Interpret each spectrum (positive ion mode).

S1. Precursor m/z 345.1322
345.131/100% = precursor
291.195/65%
149.060/57% = C9H9O2+
179.070/55% = C10H11O3+
125.096/45% = C8H13O+
95.086/44% = C7H11+
141.091/37% = C8H13O2+
107.086/34% = C8H11+
293.210/33%
309.205/32%
93.070/30% = C7H9+
109.101/30% = C8H13+
123.080/28% = C8H11O+
81.070/26% = C6H9+
99.080/26% = C6H11O+
121.101/26% = C9H13+
99.044/25% = C5H7O2+
85.065/25% = C5H9O+
137.096/25% = C9H13O+
155.107/23% = C9H15O2+
223.133/22% = C13H19O3+
109.065/20% = C7H9O+
183.102/20% = C10H15O3+
71.086/19% = C5H11+
143.107/19% = C8H15O2+
292.199/18%
111.080/18% = C7H11O+
97.101/18% = C7H13+
95.049/18% = C6H7O+
205.123/17% = C13H17O2+
157.122/17% = C9H17O2+
273.185/17%
167.107/17% = C10H15O2+
133.101/17% = C10H13+
119.086/16% = C9H11+
97.065/16% = C6H9O+
-> Best ion formula, uncertain: C17H22NaO6+. Another ion of the same compound would help confirm this. Retention 3.2 min.

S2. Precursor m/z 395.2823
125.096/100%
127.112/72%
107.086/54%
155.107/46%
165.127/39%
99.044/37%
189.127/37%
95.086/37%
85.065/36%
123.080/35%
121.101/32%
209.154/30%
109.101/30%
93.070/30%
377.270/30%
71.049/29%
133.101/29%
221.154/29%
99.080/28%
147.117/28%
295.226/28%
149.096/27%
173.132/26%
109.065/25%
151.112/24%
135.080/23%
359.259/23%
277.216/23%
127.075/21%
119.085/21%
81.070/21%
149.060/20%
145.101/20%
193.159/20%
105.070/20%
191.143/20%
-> By mass alone: 173.132 C13H17+, 147.117 C11H15+, 145.101 C11H13+, 133.101 C10H13+, 121.101 C9H13+, 119.085 C9H11+, 109.101 C8H13+, 107.086 C8H11+, 105.070 C8H9+, 95.086 C7H11+, 93.070 C7H9+, 81.070 C6H9+, 71.049 C4H7O+. Candidate ion formulas, none certain: C22H40N2O2P+ (100% of fragment height). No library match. Retention 3.2 min.

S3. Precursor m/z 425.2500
425.252/100% = precursor
159.044/81% = C10H7O2+
275.128/48%
101.060/43% = C5H9O2+
149.060/34% = C9H9O2+
99.044/29% = C5H7O2+
107.086/23% = C8H11+
93.070/22% = C7H9+
95.086/21% = C7H11+
125.096/20% = C8H13O+
227.128/20% = C12H19O4+
81.070/19% = C6H9+
163.112/18% = C11H15O+
109.065/17% = C7H9O+
95.049/17% = C6H7O+
163.075/16% = C10H11O2+
109.101/16% = C8H13+
183.101/15% = C10H15O3+
123.080/15% = C8H11O+
127.075/15% = C7H11O2+
127.112/15% = C8H15O+
149.096/15% = C10H13O+
119.086/15% = C9H11+
102.091/14%
111.080/14% = C7H11O+
147.044/14% = C9H7O2+
71.049/14% = C4H7O+
165.091/14% = C10H13O2+
99.081/14% = C6H11O+
257.117/14%
153.091/14% = C9H13O2+
59.050/13% = C3H7O+
121.101/13% = C9H13+
83.049/13% = C5H7O+
97.065/13% = C6H9O+
209.116/13%
-> Best ion formula, uncertain: C21H38NaO7+. This scan alone may not settle the call. Retention 3.3 min.

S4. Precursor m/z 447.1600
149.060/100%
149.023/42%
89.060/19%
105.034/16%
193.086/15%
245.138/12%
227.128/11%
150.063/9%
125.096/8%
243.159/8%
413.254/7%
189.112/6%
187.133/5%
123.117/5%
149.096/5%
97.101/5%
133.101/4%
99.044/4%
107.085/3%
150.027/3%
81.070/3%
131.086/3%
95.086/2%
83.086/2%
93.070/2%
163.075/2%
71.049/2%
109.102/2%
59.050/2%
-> By mass alone: 123.117 C9H15+, 89.060 C4H9O2+. Possible markers: 89.060 (polyethylene glycol unit). Candidate ion formulas, none certain: C18H27N2O11+ (96% of fragment height). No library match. Retention 3.3 min.

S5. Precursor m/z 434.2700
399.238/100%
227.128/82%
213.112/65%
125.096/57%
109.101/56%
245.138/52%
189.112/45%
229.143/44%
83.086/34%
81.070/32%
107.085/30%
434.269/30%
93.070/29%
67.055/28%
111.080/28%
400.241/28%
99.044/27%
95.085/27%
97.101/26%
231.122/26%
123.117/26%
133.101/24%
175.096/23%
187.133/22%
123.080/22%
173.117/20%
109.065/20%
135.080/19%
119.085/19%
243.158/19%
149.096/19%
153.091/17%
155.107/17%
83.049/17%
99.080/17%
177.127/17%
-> By mass alone: 149.096 C10H13O+, 133.101 C10H13+, 123.117 C9H15+, 119.085 C9H11+, 109.101 C8H13+, 107.085 C8H11+, 97.101 C7H13+, 95.085 C7H11+, 93.070 C7H9+, 83.086 C6H11+, 83.049 C5H7O+, 81.070 C6H9+, 67.055 C5H7+. No formula scored well. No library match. Retention 3.2 min.

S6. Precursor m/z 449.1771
449.178/100% = precursor
333.094/15% = C15H18NaO7+
229.068/5% = C8H14NaO6+
149.096/5% = C10H13O+
125.096/4% = C8H13O+
133.065/4% = C9H9O+
131.086/3% = C10H11+
133.101/3% = C10H13+
107.085/3% = C8H11+
227.128/3% = C12H19O4+
233.079/3% = C11H14NaO4+
209.117/3% = C12H17O3+
93.070/2% = C7H9+
105.070/2% = C8H9+
95.049/2% = C6H7O+
149.060/2% = C9H9O2+
99.044/2% = C5H7O2+
81.070/2% = C6H9+
95.086/2% = C7H11+
334.097/2%
134.068/2%
193.121/2% = C10H18NaO2+
123.080/2% = C8H11O+
121.101/2% = C9H13+
189.112/2% = C9H17O4+
97.101/2% = C7H13+
109.101/2% = C8H13+
83.049/2% = C5H7O+
245.137/2%
59.050/2% = C3H7O+
109.065/2% = C7H9O+
430.253/2%
97.065/2% = C6H9O+
91.054/1% = C7H7+
139.112/1% = C9H15O+
151.112/1% = C10H15O+
-> Best ion formula, uncertain: C21H30NaO9+. Another ion of the same compound would help confirm this. Retention 3.2 min.

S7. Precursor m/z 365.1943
149.060/100% = C9H9O2+
99.044/47% = C5H7O2+
365.193/42% = precursor
105.034/21% = C7H5O+
165.091/18% = C10H13O2+
163.075/15% = C10H11O2+
95.085/15% = C7H11+
123.080/12% = C8H11O+
93.070/12% = C7H9+
109.065/11% = C7H9O+
119.049/11% = C8H7O+
81.070/11% = C6H9+
125.096/11% = C8H13O+
71.049/10% = C4H7O+
135.080/10% = C9H11O+
107.085/10% = C8H11+
95.049/10% = C6H7O+
149.096/9% = C10H13O+
329.200/9%
137.096/9% = C9H13O+
85.065/9% = C5H9O+
191.106/9% = C12H15O2+
119.086/8% = C9H11+
161.096/8% = C11H13O+
57.034/8% = C3H5O+
109.101/8% = C8H13+
121.101/8% = C9H13+
99.081/7% = C6H11O+
59.050/7% = C3H7O+
159.102/7% = C8H15O3+
111.081/7% = C7H11O+
83.049/6% = C5H7O+
347.185/6% = C18H28NaO5+ (loss of H2O)
125.060/6% = C7H9O2+
55.055/6% = C4H7+
137.060/6% = C8H9O2+
-> Best ion formula, uncertain: C18H30NaO6+. This scan alone may not settle the call. Retention 3.3 min.

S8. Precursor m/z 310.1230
166.956/100% = C3H4O4PS+
100.021/55% = C4H6NS+
118.032/45% = C4H8NOS+
116.016/42% = C4H6NOS+
71.013/15%
275.200/12%
293.210/12%
99.044/10%
107.086/9% = C8H11+
99.080/8% = C6H11O+
71.086/7% = C5H11+
95.085/7% = C7H11+
123.080/7% = C8H11O+
125.096/7% = C8H13O+
133.101/7% = C10H13+
71.049/7% = C4H7O+
93.070/6% = C7H9+
81.070/6% = C6H9+
127.112/6% = C8H15O+
193.159/6%
109.101/6% = C8H13+
155.107/6%
141.091/5%
119.085/5% = C9H11+
223.019/5% = C7H12O4PS+ (loss of C5H13N)
177.127/5%
211.169/5%
105.070/5% = C8H9+
179.107/5%
121.101/5% = C9H13+
85.065/5% = C5H9O+
149.096/5% = C10H13O+
151.112/5% = C10H15O+
67.055/4% = C5H7+
175.148/4%
82.989/4% = H4O3P+
-> Ion C12H25NO4PS+, likely [M+H]+ of C12H24NO4PS; structure open. This scan alone may not settle the call. Retention 3.2 min.

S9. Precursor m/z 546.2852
59.050/100% = C3H7O+
99.044/82% = C5H7O2+
125.096/67% = C8H13O+
83.049/66% = C5H7O+
107.085/48% = C8H11+
71.049/47% = C4H7O+
143.107/38% = C8H15O2+
85.065/35% = C5H9O+
95.049/34% = C6H7O+
93.070/34% = C7H9+
123.080/34% = C8H11O+
109.065/33% = C7H9O+
95.086/28% = C7H11+
127.075/27% = C7H11O2+
81.070/27% = C6H9+
109.101/26% = C8H13+
111.080/26% = C7H11O+
55.055/25% = C4H7+
153.091/25% = C9H13O2+
101.060/24% = C5H9O2+
97.065/24% = C6H9O+
149.097/24% = C10H13O+
133.101/23% = C10H13+
135.081/23% = C9H11O+
137.096/23% = C9H13O+
97.101/23% = C7H13+
201.127/21% = C14H17O+
165.090/21% = C10H13O2+
227.127/21% = C12H19O4+
121.101/19% = C9H13+
141.091/18% = C8H13O2+
105.070/18% = C8H9+
151.112/17% = C10H15O+
119.085/16% = C9H11+
183.101/16% = C10H15O3+
127.112/16% = C8H15O+
-> Best ion formula, uncertain: C24H45NNaO11+. Another ion of the same compound would help confirm this. Retention 3.2 min.

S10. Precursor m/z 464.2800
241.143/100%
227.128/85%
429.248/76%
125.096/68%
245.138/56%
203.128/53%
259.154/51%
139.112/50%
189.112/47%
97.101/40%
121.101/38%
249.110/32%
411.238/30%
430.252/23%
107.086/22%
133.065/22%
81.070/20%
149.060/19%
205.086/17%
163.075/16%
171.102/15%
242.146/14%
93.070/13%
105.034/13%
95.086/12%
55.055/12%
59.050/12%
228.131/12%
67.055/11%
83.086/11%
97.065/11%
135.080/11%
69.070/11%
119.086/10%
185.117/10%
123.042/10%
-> By mass alone: 121.101 C9H13+, 119.086 C9H11+, 107.086 C8H11+, 97.101 C7H13+, 95.086 C7H11+, 93.070 C7H9+, 83.086 C6H11+, 81.070 C6H9+, 69.070 C5H9+, 67.055 C5H7+, 59.050 C3H7O+, 55.055 C4H7+. No formula scored well. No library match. Retention 3.2 min.

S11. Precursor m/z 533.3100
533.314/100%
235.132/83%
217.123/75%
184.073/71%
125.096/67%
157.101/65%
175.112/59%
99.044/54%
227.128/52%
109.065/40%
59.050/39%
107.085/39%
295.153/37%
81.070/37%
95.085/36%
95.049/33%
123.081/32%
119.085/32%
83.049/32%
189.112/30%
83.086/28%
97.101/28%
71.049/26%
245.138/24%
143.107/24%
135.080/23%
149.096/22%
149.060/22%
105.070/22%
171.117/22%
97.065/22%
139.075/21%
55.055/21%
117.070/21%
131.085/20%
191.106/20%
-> By mass alone: 171.117 C13H15+, 157.101 C12H13+, 131.085 C10H11+, 119.085 C9H11+, 117.070 C9H9+, 107.085 C8H11+, 105.070 C8H9+, 97.101 C7H13+, 95.085 C7H11+, 83.086 C6H11+, 81.070 C6H9+, 71.049 C4H7O+, 59.050 C3H7O+, 55.055 C4H7+. No formula scored well. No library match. Retention 3.3 min.

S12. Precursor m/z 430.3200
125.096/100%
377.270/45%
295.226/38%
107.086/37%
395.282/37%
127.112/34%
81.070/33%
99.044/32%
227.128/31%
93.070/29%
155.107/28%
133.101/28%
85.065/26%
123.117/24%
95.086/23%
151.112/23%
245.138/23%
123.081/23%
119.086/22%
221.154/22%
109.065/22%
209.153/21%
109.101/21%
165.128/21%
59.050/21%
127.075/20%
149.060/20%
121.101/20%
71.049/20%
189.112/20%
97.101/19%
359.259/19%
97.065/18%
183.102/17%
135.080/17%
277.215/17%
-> Losses from the precursor: H2O + NH3 to 395.282. By mass alone: 133.101 C10H13+, 123.117 C9H15+, 121.101 C9H13+, 119.086 C9H11+, 109.101 C8H13+, 107.086 C8H11+, 97.101 C7H13+, 95.086 C7H11+, 93.070 C7H9+, 81.070 C6H9+, 71.049 C4H7O+, 59.050 C3H7O+. No formula scored well. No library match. Retention 3.3 min.

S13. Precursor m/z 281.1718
281.172/100% = precursor
95.086/22% = C7H11+
81.070/22% = C6H9+
263.164/19%
71.086/18% = C5H11+
99.080/17% = C6H11O+
93.070/17% = C7H9+
107.086/14% = C8H11+
109.101/14% = C8H13+
137.096/13% = C9H13O+
121.101/12% = C9H13+
109.065/11% = C7H9O+
123.081/11% = C8H11O+
163.148/10% = C12H19+
165.091/10%
99.044/10% = C5H7O2+
263.200/10%
125.096/9% = C8H13O+
67.055/9% = C5H7+
119.086/9% = C9H11+
133.101/8% = C10H13+
111.080/8% = C7H11O+
105.070/7% = C8H9+
97.101/7% = C7H13+
71.049/7% = C4H7O+
97.065/7% = C6H9O+
83.050/7% = C5H7O+
69.070/7% = C5H9+
135.117/7% = C10H15+
121.065/7% = C8H9O+
139.112/6% = C9H15O+
55.055/6% = C4H7+
245.154/6%
151.112/6% = C10H15O+
135.080/6% = C9H11O+
95.049/6% = C6H7O+
-> Composition C14H26NaO4+; not identified further. This scan alone may not settle the call. Retention 3.3 min.
Ranked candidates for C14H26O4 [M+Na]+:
- Tetradecanedioic acid, O=C(O)CCCCCCCCCCCCC(=O)O: 0.14
- not listed: 0.86

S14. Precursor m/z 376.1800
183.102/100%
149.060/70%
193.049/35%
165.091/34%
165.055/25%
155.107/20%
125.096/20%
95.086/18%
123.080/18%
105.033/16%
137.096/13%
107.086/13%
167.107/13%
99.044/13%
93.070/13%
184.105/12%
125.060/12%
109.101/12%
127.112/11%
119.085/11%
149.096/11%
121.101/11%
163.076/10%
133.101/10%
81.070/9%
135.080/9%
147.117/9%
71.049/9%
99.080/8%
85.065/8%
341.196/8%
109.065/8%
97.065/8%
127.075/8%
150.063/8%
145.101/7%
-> By mass alone: 147.117 C11H15+, 145.101 C11H13+, 133.101 C10H13+, 121.101 C9H13+, 119.085 C9H11+, 109.101 C8H13+, 107.086 C8H11+, 95.086 C7H11+, 93.070 C7H9+, 81.070 C6H9+, 71.049 C4H7O+. Candidate ion formulas, none certain: C17H30NO6S+ (96% of fragment height). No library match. Retention 3.3 min.

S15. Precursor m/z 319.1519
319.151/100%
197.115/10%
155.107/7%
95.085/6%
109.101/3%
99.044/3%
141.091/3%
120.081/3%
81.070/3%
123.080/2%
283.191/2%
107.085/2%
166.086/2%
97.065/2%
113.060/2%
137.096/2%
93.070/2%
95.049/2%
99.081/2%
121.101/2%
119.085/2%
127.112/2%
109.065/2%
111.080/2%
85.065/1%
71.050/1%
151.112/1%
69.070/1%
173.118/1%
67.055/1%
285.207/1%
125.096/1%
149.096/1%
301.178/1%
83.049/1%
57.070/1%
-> By mass alone: 151.112 C10H15O+, 121.101 C9H13+, 120.081 C8H10N+, 119.085 C9H11+, 109.101 C8H13+, 107.085 C8H11+, 95.085 C7H11+, 93.070 C7H9+, 81.070 C6H9+, 71.050 C4H7O+, 69.070 C5H9+, 67.055 C5H7+, 57.070 C4H9+. Possible markers: 120.081 (phenylalanine immonium). No formula scored well. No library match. Retention 3.3 min.

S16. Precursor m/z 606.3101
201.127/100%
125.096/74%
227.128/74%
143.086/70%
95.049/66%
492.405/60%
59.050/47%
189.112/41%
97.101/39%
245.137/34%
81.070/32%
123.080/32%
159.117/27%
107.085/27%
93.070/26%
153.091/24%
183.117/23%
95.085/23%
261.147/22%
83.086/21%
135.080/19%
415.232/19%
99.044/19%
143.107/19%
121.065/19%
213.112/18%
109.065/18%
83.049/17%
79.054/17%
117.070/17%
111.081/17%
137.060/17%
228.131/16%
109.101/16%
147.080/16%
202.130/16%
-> By mass alone: 159.117 C12H15+, 143.086 C11H11+, 117.070 C9H9+, 109.101 C8H13+, 107.085 C8H11+, 97.101 C7H13+, 95.085 C7H11+, 93.070 C7H9+, 83.086 C6H11+, 81.070 C6H9+, 79.054 C6H7+, 59.050 C3H7O+. Candidate ion formulas, none certain: C28H48NO13+ (90% of fragment height). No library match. Retention 3.2 min.

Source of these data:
Species: Homo sapiens
MS platform: Q Exactive
Run details: method: C18 reverse phase, positive ESI, Q Exactive; material: arm skin swab; time: day 6; extract: ethanol-water (9:1)
